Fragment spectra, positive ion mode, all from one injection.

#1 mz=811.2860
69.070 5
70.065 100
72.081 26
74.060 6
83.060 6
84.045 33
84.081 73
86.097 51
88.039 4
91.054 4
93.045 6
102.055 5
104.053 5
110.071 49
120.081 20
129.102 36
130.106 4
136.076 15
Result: By mass alone: 136.076 C8H10NO+, 129.102 C6H13N2O+, 120.081 C8H10N+, 110.071 C5H8N3+, 93.045 C5H5N2+, 86.097 C5H12N+, 84.081 C5H10N+, 84.045 C4H6NO+, 83.060 C4H7N2+, 74.060 C3H8NO+, 72.081 C4H10N+, 70.065 C4H8N+. Often a marker: 120.081 (phenylalanine immonium), 110.071 (histidine immonium), 86.097 (leucine or isoleucine immonium); isomers are possible. Eluted at 372 s.

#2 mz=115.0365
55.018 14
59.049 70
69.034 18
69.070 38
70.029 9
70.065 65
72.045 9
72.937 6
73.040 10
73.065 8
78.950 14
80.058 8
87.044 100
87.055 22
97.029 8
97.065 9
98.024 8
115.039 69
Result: By mass alone: 73.040 C2H5N2O+, 70.029 C3H4NO+, 59.049 C3H7O+. Eluted at 110 s.

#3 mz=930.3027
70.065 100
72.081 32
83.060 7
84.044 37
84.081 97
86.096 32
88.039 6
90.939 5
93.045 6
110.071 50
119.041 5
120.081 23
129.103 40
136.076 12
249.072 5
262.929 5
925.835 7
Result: By mass alone: 136.076 C8H10NO+, 129.103 C6H13N2O+, 120.081 C8H10N+, 110.071 C5H8N3+, 93.045 C5H5N2+, 88.039 C3H6NO2+, 86.096 C5H12N+, 84.081 C5H10N+, 84.044 C4H6NO+, 83.060 C4H7N2+, 72.081 C4H10N+, 70.065 C4H8N+. Often a marker: 120.081 (phenylalanine immonium), 110.071 (histidine immonium), 86.096 (leucine or isoleucine immonium); isomers are possible. Eluted at 373 s.

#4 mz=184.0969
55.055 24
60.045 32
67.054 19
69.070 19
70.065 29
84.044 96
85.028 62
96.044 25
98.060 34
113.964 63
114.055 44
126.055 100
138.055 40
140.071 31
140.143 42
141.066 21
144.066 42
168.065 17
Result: Tentative composition C9H14NO3+. Eluted at 13 s.
Peak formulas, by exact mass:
55.055: C4H7+
60.045: C2H6NO+
67.054: C5H7+
69.070: C5H9+
70.065: C4H8N+
84.044: C4H6NO+
85.028: C4H5O2+ (C5H9NO lost)
96.044: C5H6NO+ (C4H8O2 lost)
98.060: C5H8NO+ (C4H6O2 lost)
114.055: C5H8NO2+ (C4H6O lost)
126.055: C6H8NO2+ (C3H6O lost)
138.055: C7H8NO2+ (C2H6O lost)
140.071: C7H10NO2+ (C2H4O lost)
144.066: C6H10NO3+ (C3H4 lost)
168.065: C8H10NO3+ (CH4 lost)

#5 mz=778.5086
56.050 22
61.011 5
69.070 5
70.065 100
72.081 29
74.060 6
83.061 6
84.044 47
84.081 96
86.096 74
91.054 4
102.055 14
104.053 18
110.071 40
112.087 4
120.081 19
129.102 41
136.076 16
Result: By mass alone: 136.076 C8H10NO+, 129.102 C6H13N2O+, 120.081 C8H10N+, 110.071 C5H8N3+, 102.055 C4H8NO2+, 86.096 C5H12N+, 84.081 C5H10N+, 84.044 C4H6NO+, 83.061 C4H7N2+, 74.060 C3H8NO+, 72.081 C4H10N+, 70.065 C4H8N+, 56.050 C3H6N+. Often a marker: 136.076 (tyrosine immonium), 120.081 (phenylalanine immonium), 110.071 (histidine immonium); isomers are possible. Eluted at 370 s.

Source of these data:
Sample origin: Mus musculus
Mass spectrometer: Q Exactive
Study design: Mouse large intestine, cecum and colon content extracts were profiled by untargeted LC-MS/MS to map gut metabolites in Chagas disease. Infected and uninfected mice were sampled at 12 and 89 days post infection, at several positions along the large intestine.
This injection: setting: 5 cm from anus; time: 89 days post infection; material: large intestine tissue; treatment: uninfected control; method: reverse phase C8, positive ESI, Q Exactive Plus, ddMS2; health: healthy
Data set: Mice GIMap Large-Intestine Positive
MassIVE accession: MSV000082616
